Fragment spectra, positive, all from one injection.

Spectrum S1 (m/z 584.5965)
strong (>30%): 584.597 [precursor] 296.331 [C20H42N+]
medium (5-30%): 482.493 [C31H64NO2+ (loss of C6H14O)] 468.477 [C30H62NO2+ (loss of C7H16O)] 454.462 [C29H60NO2+ (loss of C8H18O)] 496.509 [C32H66NO2+ (loss of C5H12O)] 566.588 [C37H76NO2+ (loss of H2O)] 510.524 [C33H68NO2+ (loss of C4H10O)] 524.539 [C34H70NO2+ (loss of C3H8O)] 299.318 440.446 [C28H58NO2+ (loss of C9H20O)] 408.456 [C28H58N+ (loss of C9H20O3)] 538.555 [C35H72NO2+ (loss of C2H6O)] 284.295 [C18H38NO+]
Interpretation: Best ion formula, uncertain: C37H78NO3+. Estimated probability 0.64. Eluted at 58.4 min.

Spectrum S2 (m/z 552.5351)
strong (>30%): 296.331 [C20H42N+]
medium (5-30%): 534.550 534.613 300.325 [C19H42NO+] 284.294 [C18H38NO+] 95.085 [C7H11+] 109.101 [C8H13+] 282.315 [C19H40N+] 533.588 296.295 [C19H38NO+] 285.298 297.336 97.101 [C7H13+] 123.117 [C9H15+]
Interpretation: Tentatively the lipid Cer 35:1;O2 (C35H69NO3, [M+H]+). Estimated probability 0.61. Eluted at 58.5 min.

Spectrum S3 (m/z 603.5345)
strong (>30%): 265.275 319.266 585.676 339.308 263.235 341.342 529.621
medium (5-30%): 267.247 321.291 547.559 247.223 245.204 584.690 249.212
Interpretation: Best ion formula, uncertain: C39H71O4+. Eluted at 58.5 min.

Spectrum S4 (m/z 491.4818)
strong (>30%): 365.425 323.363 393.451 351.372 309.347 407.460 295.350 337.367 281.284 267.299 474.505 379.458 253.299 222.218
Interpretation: Best ion formula, uncertain: C33H63O2+. This scan alone may not settle the call. Some main peaks are unassigned, so the spectrum may be mixed. Eluted at 58.6 min.

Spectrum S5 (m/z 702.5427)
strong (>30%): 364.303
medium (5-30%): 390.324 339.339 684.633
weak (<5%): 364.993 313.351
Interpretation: Best ion formula, uncertain: C39H77NO7P+. Eluted at 58.6 min.

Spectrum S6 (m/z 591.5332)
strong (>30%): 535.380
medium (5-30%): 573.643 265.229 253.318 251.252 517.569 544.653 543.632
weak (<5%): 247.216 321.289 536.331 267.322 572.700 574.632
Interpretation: Ion formula C38H71O4+; adduct and structure open. This scan alone may not settle the call. Eluted at 58.6 min.

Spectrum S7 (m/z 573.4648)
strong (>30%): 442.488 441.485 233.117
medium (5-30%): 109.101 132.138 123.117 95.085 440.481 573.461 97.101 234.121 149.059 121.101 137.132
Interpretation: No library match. No formula scored well. By mass alone: 137.132 C10H17+, 132.138 C7H18NO+, 123.117 C9H15+, 121.101 C9H13+, 109.101 C8H13+, 97.101 C7H13+, 95.085 C7H11+. Eluted at 58.8 min.

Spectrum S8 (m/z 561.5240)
strong (>30%): 95.086 [C7H11+] 279.268 [C19H35O+] 109.101 [C8H13+] 121.101 [C9H13+] 97.101 [C7H13+] 262.252 135.117 [C10H15+] 123.117 [C9H15+] 93.070 [C7H9+] 97.065 [C6H9O+] 107.085 [C8H11+]
medium (5-30%): 149.132 [C11H17+] 111.117 [C8H15+] 137.132 [C10H17+]
Interpretation: Ion C37H69O3+, likely [M+H]+ of C37H68O3; structure open. Estimated probability 0.80. Eluted at 59.0 min.

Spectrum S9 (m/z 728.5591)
strong (>30%): 390.358 [C22H48NO4+]
medium (5-30%): 339.391 710.718
weak (<5%): 391.234 587.621
Interpretation: Ion C41H79NO7P+, likely [M+H]+ of C41H78NO7P; structure open. Class: Glycerophospholipids. This scan alone may not settle the call. Estimated probability 0.93. Eluted at 59.1 min.

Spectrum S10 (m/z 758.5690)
strong (>30%): 184.073 [C5H15NO4P+]
medium (5-30%): 294.315 [C20H40N+] 617.550 [C40H73O4+ (loss of C2H8NO4P)]
Interpretation: Best ion formula, uncertain: C42H81NO8P+. This scan alone may not settle the call. Estimated probability 0.71. Eluted at 59.2 min.

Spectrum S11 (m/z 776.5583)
strong (>30%): 392.343 385.349 [C27H45O+]
medium (5-30%): 758.698 184.067
weak (<5%): 393.184 635.634
Interpretation: Ion formula C45H79NO7P+; adduct and structure open. Class: Glycerophospholipids. This scan alone may not settle the call. Estimated probability 0.98. Eluted at 59.3 min.

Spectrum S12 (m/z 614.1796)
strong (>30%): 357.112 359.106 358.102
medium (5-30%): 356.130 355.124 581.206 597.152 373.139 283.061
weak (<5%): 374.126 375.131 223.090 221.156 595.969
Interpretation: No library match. Formula candidates: C29H32N3O10S+, score 0.13. Eluted at 59.3 min.

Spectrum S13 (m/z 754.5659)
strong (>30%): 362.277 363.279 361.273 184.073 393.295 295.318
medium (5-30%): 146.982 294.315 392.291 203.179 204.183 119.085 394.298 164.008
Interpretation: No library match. No formula scored well. By mass alone: 119.085 C9H11+. Eluted at 59.3 min.

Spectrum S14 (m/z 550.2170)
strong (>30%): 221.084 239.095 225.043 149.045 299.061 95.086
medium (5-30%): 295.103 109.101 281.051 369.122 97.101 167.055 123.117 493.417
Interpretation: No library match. No formula scored well. By mass alone: 123.117 C9H15+, 109.101 C8H13+, 97.101 C7H13+, 95.086 C7H11+. Eluted at 59.5 min.

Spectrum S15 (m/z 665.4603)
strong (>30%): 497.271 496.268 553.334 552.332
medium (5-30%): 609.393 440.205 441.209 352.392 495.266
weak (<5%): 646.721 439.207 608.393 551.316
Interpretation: Best ion formula, uncertain: C42H64O4P+. The selected precursor is its M+2 isotope peak. Eluted at 59.5 min.

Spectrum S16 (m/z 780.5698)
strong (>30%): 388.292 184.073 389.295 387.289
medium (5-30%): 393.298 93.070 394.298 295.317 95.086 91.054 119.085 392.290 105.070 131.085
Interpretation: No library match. No formula scored well. By mass alone: 131.085 C10H11+, 119.085 C9H11+, 105.070 C8H9+, 95.086 C7H11+, 93.070 C7H9+, 91.054 C7H7+. Eluted at 59.6 min.

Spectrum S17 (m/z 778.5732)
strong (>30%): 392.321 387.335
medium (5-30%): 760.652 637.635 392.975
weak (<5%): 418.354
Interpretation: Ion formula C45H81NO7P+; adduct and structure open. Class: Glycerophospholipids. This scan alone may not settle the call. Estimated probability 0.97. Eluted at 59.7 min.

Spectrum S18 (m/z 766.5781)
strong (>30%): 184.073 [C5H15NO4P+]
medium (5-30%): 186.077 185.077 389.304 [C25H41O3+] 187.081 264.267 [C18H34N+]
weak (<5%): 146.981 120.965 625.522 495.250 124.999 603.524 439.184 265.275
Interpretation: Best ion formula, uncertain: C44H81NO7P+. Estimated probability 0.51. Eluted at 59.7 min.

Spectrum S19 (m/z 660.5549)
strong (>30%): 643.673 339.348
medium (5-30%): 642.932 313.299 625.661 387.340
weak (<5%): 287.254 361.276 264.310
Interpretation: Ion formula C41H74NO5+; adduct and structure open. This scan alone may not settle the call. Some main peaks are unassigned, so the spectrum may be mixed. Eluted at 60.3 min.

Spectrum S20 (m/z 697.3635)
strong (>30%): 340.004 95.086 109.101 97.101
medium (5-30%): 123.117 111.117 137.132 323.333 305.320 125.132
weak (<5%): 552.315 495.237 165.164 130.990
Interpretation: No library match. No formula scored well. By mass alone: 137.132 C10H17+, 125.132 C9H17+, 123.117 C9H15+, 111.117 C8H15+, 109.101 C8H13+, 97.101 C7H13+, 95.086 C7H11+. Eluted at 60.5 min.

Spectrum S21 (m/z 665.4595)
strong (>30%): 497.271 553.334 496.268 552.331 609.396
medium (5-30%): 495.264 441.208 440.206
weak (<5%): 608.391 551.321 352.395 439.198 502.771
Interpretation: Best ion formula, uncertain: C42H64O4P+. The selected precursor is its M+2 isotope peak. Eluted at 60.5 min.

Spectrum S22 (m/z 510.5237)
strong (>30%): 492.508 239.236 [C16H31O+] 266.284 [C18H36N+] 155.118
medium (5-30%): 211.204 [C14H27O+] 97.101 [C7H13+] 254.283 [C17H36N+] 394.445 104.107 [C5H14NO+] 109.101 [C8H13+] 338.377 [C23H48N+ (loss of C10H20O2)] 153.138 272.295 [C17H38NO+] 154.122 [C9H16NO+]
Interpretation: Ion C33H68NO2+, likely [M+H]+ of C33H67NO2; structure open. Estimated probability 0.77. Eluted at 60.6 min.

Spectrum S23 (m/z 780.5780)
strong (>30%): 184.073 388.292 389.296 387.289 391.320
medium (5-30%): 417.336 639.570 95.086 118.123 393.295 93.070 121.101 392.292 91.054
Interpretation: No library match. No formula scored well. By mass alone: 121.101 C9H13+, 118.123 C6H16NO+, 95.086 C7H11+, 93.070 C7H9+, 91.054 C7H7+. Eluted at 60.7 min.

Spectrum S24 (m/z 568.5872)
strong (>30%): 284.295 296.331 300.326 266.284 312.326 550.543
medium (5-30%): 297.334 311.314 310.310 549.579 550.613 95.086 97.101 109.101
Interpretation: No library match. No formula scored well. By mass alone: 109.101 C8H13+, 97.101 C7H13+, 95.086 C7H11+. Eluted at 60.7 min.

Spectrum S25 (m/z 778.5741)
strong (>30%): 392.345 387.368
medium (5-30%): 760.683 420.364 [C30H46N+] 637.665
weak (<5%): 359.314 393.333 598.653 294.333
Interpretation: Ion formula C45H81NO7P+; adduct and structure open. Class: Glycerophospholipids. This scan alone may not settle the call. Estimated probability 0.98. Eluted at 60.8 min.

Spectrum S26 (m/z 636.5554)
strong (>30%): 352.393 [C24H50N+] 324.362 [C22H46N+] 618.689
medium (5-30%): 296.331 [C20H42N+] 356.389 [C23H50NO+] 267.268 [C18H35O+] 323.331 [C22H43O+] 328.358 [C21H46NO+] 324.289 [C20H38NO2+] 95.085 [C7H11+] 184.074 380.424 [C26H54N+] 109.101 [C8H13+] 380.354 [C24H46NO2+]
Interpretation: Best ion formula, uncertain: C39H74NO5+. Estimated probability 0.54. Eluted at 60.8 min.

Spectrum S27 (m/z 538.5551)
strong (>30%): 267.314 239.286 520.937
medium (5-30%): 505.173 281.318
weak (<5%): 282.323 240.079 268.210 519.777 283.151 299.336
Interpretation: Best ion formula, uncertain: C35H72NO2+. Some main peaks are unassigned, so the spectrum may be mixed. Eluted at 60.9 min.

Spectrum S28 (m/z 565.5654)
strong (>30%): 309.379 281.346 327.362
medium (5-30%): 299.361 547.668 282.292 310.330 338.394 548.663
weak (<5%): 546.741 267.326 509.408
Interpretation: Ion formula C36H73N2O2+; adduct and structure open. This scan alone may not settle the call. Some main peaks are unassigned, so the spectrum may be mixed. Eluted at 61.0 min.

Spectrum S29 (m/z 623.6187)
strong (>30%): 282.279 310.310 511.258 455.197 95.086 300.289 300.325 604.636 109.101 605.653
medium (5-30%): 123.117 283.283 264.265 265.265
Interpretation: Reads as inorganic or metal-containing ion. This scan alone may not settle the call. Estimated probability 0.78. Eluted at 61.1 min.

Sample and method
Sample origin: Homo sapiens
Mass spectrometer: LTQ Orbitrap Velos
Study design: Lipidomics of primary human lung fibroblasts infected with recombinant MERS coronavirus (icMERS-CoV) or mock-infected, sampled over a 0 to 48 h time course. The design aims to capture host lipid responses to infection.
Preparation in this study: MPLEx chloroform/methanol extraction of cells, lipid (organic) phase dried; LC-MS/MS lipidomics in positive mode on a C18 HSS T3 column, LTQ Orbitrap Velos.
Treatment: mock infection (control)
Material: primary lung fibroblasts
Method: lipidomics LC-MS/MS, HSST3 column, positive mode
Time: 36 h
Title: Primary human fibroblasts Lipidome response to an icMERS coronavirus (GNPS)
